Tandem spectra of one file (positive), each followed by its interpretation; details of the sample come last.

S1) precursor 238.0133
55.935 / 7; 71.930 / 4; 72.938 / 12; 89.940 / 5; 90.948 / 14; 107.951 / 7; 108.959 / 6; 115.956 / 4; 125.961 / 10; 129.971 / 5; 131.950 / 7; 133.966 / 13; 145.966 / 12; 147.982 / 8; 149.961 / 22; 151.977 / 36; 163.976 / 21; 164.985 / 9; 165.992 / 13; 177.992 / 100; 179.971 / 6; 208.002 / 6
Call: Likely inorganic or metal-containing ion. Observed at 2.8 min.

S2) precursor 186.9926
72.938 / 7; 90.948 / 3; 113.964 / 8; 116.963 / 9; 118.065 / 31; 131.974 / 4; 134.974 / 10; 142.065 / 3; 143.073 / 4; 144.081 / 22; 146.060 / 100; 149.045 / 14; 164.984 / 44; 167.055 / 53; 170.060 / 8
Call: Likely inorganic or metal-containing ion. A better scan would help confirm this. Observed at 2.9 min.

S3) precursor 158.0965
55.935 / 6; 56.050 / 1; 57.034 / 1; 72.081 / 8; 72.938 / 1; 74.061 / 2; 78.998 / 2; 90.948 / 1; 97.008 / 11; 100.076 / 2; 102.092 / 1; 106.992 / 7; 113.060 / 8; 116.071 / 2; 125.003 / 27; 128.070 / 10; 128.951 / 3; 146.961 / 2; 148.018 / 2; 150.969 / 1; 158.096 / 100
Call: Unassigned. Observed at 2.9 min.

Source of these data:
Organism or sample type: Synechococcus elongatus
MS platform: Q Exactive HF
Preparation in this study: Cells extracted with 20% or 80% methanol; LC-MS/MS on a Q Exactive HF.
Strain: PCC 7942
Extract: 20% methanol
Genotype: wild type
Study: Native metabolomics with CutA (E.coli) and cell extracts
Tags: Native metabolomics, CutA
